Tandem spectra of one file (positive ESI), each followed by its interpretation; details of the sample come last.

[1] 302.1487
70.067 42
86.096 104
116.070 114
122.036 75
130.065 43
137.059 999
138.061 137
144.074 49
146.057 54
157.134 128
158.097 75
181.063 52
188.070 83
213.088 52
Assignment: C16H20N3O3+; most likely C16H19N3O3 as [M+H]+. No structure assigned. This scan alone may not settle the call. Retention time: 128 s.
Candidates for C16H19N3O3 [M+H]+, with the chance of each: CC(NC(=O)C1Cc2c([nH]c3ccccc23)C(C)N1)C(=O)O (in silico): 0.16 | not listed: 0.84

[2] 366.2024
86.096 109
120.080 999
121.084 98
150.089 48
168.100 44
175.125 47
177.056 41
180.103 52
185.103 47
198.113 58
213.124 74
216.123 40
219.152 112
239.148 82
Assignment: Tentatively Thr-Phe-Val, CC(C)C(NC(=O)C(Cc1ccccc1)NC(=O)C(N)C(C)O)C(=O)O or a related isomer (C18H27N3O5, [M+H]+). Retention time: 129 s.

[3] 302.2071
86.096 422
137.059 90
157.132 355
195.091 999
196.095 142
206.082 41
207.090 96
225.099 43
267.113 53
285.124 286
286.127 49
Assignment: Fragment formulas: 157.132 C8H17N2O+, 137.059 C8H9O2+, 86.096 C5H12N+. C14H28N3O4+; most likely C14H27N3O4 as [M+H]+. No structure assigned. Some main peaks are unassigned, so the spectrum may be mixed. Retention time: 137 s.

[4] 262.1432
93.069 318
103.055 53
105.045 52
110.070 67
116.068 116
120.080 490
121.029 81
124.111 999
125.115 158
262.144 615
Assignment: Tentatively Cochlearine, CN1C2CCC1CC(OC(=O)c1cccc(O)c1)C2 or a related isomer (C15H19NO3, [M+H]+). Retention time: 140 s.
Candidates for C15H19NO3 [M+H]+, with the chance of each: Cochlearine, CN1C2CCC1CC(OC(=O)c1cccc(O)c1)C2: 0.38 | O-(4-Hydroxybenzoyl)tropine, CN1C2CCC1CC(OC(=O)c1ccc(O)cc1)C2: 0.30 | not listed: 0.32

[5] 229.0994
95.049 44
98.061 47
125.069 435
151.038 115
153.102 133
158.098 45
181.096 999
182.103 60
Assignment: Losses from the precursor: CH4S to 181.096. Tentatively cyclo(methionylpropyl), CSCCC1NC(=O)C2CCCN2C1=O or a related isomer (C10H16N2O2S, [M+H]+). Retention time: 149 s.
Candidates for C10H16N2O2S [M+H]+, with the chance of each: cyclo(methionylpropyl), CSCCC1NC(=O)C2CCCN2C1=O: 0.59 | not listed: 0.41

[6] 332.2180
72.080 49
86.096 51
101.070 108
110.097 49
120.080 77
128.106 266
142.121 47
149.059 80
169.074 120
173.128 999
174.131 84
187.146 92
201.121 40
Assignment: C15H30N3O5+; most likely C15H29N3O5 as [M+H]+. No structure assigned. Retention time: 154 s.
Candidates for C15H29N3O5 [M+H]+, with the chance of each: Thr-Val-Ile, CCC(C)C(NC(=O)C(NC(=O)C(N)C(C)O)C(C)C)C(=O)O: 0.19 | Thr-Val-Leu, CC(C)CC(NC(=O)C(NC(=O)C(N)C(C)O)C(C)C)C(=O)O: 0.17 | not listed: 0.64

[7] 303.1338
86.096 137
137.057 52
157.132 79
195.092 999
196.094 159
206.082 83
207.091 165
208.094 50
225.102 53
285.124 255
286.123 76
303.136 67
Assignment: Assigned ions: 225.102 C14H13N2O+, 207.091 C14H11N2+, 195.092 C13H11N2+, 86.096 C5H12N+. Tentatively Aspergillspin B, OCC(O)C(O)CC(O)c1nccc2c1[nH]c1ccccc12 (C16H18N2O4, [M+H]+). Retention time: 167 s.
Candidates for C16H18N2O4 [M+H]+, with the chance of each: Aspergillspin B, OCC(O)C(O)CC(O)c1nccc2c1[nH]c1ccccc12: 0.61 | not listed: 0.39

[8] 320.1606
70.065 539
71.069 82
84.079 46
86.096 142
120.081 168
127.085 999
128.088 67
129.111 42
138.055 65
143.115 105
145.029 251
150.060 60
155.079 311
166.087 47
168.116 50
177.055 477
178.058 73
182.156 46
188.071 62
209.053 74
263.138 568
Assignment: [M+H]+ of C16H21N3O4; probably Gly-Pro-Phe, NCC(=O)N1CCCC1C(=O)NC(Cc1ccccc1)C(=O)O or a near isomer. Retention time: 168 s.
Candidates for C16H21N3O4 [M+H]+, with the chance of each: Gly-Pro-Phe, NCC(=O)N1CCCC1C(=O)NC(Cc1ccccc1)C(=O)O: 0.72 | not listed: 0.28

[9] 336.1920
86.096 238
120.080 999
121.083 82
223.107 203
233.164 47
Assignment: Fragment formulas: 233.164 C14H21N2O+, 223.107 C11H15N2O3+, 120.080 C8H10N+, 86.096 C5H12N+. Tentatively Phe-Ile-Gly, CCC(C)C(NC(=O)C(N)Cc1ccccc1)C(=O)NCC(=O)O or a related isomer (C17H25N3O4, [M+H]+). Retention time: 170 s.
Candidates for C17H25N3O4 [M+H]+, with the chance of each: Phe-Leu-Gly, CC(C)CC(NC(=O)C(N)Cc1ccccc1)C(=O)NCC(=O)O: 0.11 | Phe-Ile-Gly, CCC(C)C(NC(=O)C(N)Cc1ccccc1)C(=O)NCC(=O)O: 0.10 | not listed: 0.79

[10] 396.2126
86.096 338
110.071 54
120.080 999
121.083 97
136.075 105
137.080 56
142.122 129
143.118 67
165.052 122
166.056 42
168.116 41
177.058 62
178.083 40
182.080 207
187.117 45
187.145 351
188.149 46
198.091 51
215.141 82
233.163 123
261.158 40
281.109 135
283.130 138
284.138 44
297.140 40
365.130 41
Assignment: Best ion formula, uncertain: C19H30N3O6+. This ion alone may not settle the call. Retention time: 172 s.

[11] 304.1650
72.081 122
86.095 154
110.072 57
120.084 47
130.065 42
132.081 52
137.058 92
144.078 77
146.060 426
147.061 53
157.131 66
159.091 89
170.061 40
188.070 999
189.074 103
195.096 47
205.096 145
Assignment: Fragments: 205.096 C11H13N2O2+, 188.070 C11H10NO2+, 86.095 C5H12N+, 72.081 C4H10N+. Tentatively Val-trp, CC(C)C(N)C(=O)NC(Cc1c[nH]c2ccccc12)C(=O)O or a related isomer (C16H21N3O3, [M+H]+). Retention time: 172 s.
Candidates for C16H21N3O3 [M+H]+, with the chance of each: Val-trp, CC(C)C(N)C(=O)NC(Cc1c[nH]c2ccccc12)C(=O)O: 0.62 | 2-(2-aminopentanoylamino)-3-(1H-indol-3-yl)propanoic acid, CCCC(N)C(=O)NC(Cc1c[nH]c2ccccc12)C(=O)O: 0.07 | tryptophylvaline, CC(C)C(NC(=O)C(N)Cc1c[nH]c2ccccc12)C(=O)O: 0.04 | not listed: 0.27

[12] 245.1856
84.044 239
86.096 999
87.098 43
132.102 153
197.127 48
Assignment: [M+H]+ of C12H24N2O3; probably Leucylleucine, CC(C)CC(N)C(=O)NC(CC(C)C)C(=O)O or a near isomer. Class: Carboxylic acids and derivatives. Retention time: 178 s.
Candidates for C12H24N2O3 [M+H]+, with the chance of each: Leucylleucine, CC(C)CC(N)C(=O)NC(CC(C)C)C(=O)O: 0.23 | H-Leu-Ile-OH, CCC(C)C(NC(=O)C(N)CC(C)C)C(=O)O: 0.11 | H-Ile-Leu-OH, CCC(C)C(N)C(=O)NC(CC(C)C)C(=O)O: 0.06 | Isoleucylisoleucine, CCC(C)C(N)C(=O)NC(C(=O)O)C(C)CC: 0.03 | not listed: 0.57

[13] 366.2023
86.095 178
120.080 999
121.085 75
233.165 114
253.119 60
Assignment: C18H28N3O5+; most likely C18H27N3O5 as [M+H]+. No structure assigned. Class: Polypeptides. Retention time: 179 s.
Candidates for C18H27N3O5 [M+H]+, with the chance of each: Phe-Leu-Ser, CC(C)CC(NC(=O)C(N)Cc1ccccc1)C(=O)NC(CO)C(=O)O: 0.07 | Phe-Ile-Ser, CCC(C)C(NC(=O)C(N)Cc1ccccc1)C(=O)NC(CO)C(=O)O: 0.05 | not listed: 0.88

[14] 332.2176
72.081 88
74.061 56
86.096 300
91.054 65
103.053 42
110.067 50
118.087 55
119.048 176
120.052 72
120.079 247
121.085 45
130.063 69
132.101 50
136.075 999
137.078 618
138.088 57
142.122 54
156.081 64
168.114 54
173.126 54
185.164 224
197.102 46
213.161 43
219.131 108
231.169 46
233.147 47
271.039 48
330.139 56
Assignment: Best ion formula, uncertain: C15H30N3O5+. This spectrum alone may not be enough to confirm it. Retention time: 182 s.

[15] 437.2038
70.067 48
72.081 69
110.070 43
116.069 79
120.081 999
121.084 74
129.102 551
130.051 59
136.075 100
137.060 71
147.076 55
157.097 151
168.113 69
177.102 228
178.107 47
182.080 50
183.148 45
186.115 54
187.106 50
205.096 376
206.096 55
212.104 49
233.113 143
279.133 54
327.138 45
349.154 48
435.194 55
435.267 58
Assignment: Low-mass fragments fit 129.102 C6H13N2O+, 120.081 C8H10N+, 72.081 C4H10N+. No confident formula. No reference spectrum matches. Retention time: 184 s.

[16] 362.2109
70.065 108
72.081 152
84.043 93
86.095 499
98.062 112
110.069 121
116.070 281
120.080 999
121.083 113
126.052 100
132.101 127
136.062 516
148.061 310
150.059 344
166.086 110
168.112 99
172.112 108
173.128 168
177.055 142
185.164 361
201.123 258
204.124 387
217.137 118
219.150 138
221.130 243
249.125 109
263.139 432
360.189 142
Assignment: Best ion formula, uncertain: C16H32N3O4S+. Retention time: 190 s.
Candidates for C16H31N3O4S [M+H]+, with the chance of each: Val-Ile-Met, CCC(C)C(NC(=O)C(N)C(C)C)C(=O)NC(CCSC)C(=O)O: 0.14 | Val-Leu-Met, CSCCC(NC(=O)C(CC(C)C)NC(=O)C(N)C(C)C)C(=O)O: 0.05 | Ile-Val-Met, CCC(C)C(N)C(=O)NC(C(=O)NC(CCSC)C(=O)O)C(C)C: 0.03 | not listed: 0.78

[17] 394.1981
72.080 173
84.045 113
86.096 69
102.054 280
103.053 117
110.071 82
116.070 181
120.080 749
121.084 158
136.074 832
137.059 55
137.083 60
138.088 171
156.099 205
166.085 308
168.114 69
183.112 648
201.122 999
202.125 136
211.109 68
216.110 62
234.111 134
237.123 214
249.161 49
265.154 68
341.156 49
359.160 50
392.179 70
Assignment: Assigned ions: 201.122 C9H17N2O3+, 183.112 C9H15N2O2+, 166.085 C9H12NO2+, 120.080 C8H10N+. [M+H]+ of C19H27N3O6; probably Glu-Val-Phe, CC(C)C(NC(=O)C(N)CCC(=O)O)C(=O)NC(Cc1ccccc1)C(=O)O or a near isomer. Retention time: 192 s.
Candidates for C19H27N3O6 [M+H]+, with the chance of each: Glu-Val-Phe, CC(C)C(NC(=O)C(N)CCC(=O)O)C(=O)NC(Cc1ccccc1)C(=O)O: 0.79 | not listed: 0.21

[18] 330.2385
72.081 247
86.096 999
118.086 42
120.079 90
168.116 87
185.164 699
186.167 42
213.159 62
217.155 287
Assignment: C16H32N3O4+; most likely C16H31N3O4 as [M+H]+. No structure assigned. Retention time: 193 s.
Candidates for C16H31N3O4 [M+H]+, with the chance of each: Leu-Val-Val, CC(C)CC(N)C(=O)NC(C(=O)NC(C(=O)O)C(C)C)C(C)C: 0.11 | Ile-Val-Val, CCC(C)C(N)C(=O)NC(C(=O)NC(C(=O)O)C(C)C)C(C)C: 0.05 | Val-Ile-Val, CCC(C)C(NC(=O)C(N)C(C)C)C(=O)NC(C(=O)O)C(C)C: 0.05 | Val-Leu-Val, CC(C)CC(NC(=O)C(N)C(C)C)C(=O)NC(C(=O)O)C(C)C: 0.03 | not listed: 0.76

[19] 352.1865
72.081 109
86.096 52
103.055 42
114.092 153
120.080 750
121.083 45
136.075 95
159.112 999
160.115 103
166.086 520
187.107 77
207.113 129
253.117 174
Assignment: Assigned ions: 253.117 C12H17N2O4+, 207.113 C11H15N2O2+, 166.086 C9H12NO2+, 159.112 C7H15N2O2+, 120.080 C8H10N+, 114.092 C6H12NO+. Tentatively Val-Ser-Phe, CC(C)C(N)C(=O)NC(CO)C(=O)NC(Cc1ccccc1)C(=O)O or a related isomer (C17H25N3O5, [M+H]+). Retention time: 194 s.
Candidates for C17H25N3O5 [M+H]+, with the chance of each: Val-Ser-Phe, CC(C)C(N)C(=O)NC(CO)C(=O)NC(Cc1ccccc1)C(=O)O: 0.66 | Ser-Val-Phe, CC(C)C(NC(=O)C(N)CO)C(=O)NC(Cc1ccccc1)C(=O)O: 0.04 | not listed: 0.30

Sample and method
Source given for the study: food metagenome
Acquired on: maXis
Sample: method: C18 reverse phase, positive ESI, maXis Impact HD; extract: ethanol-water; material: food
Study: GFOP - Food - Plate1-26;28
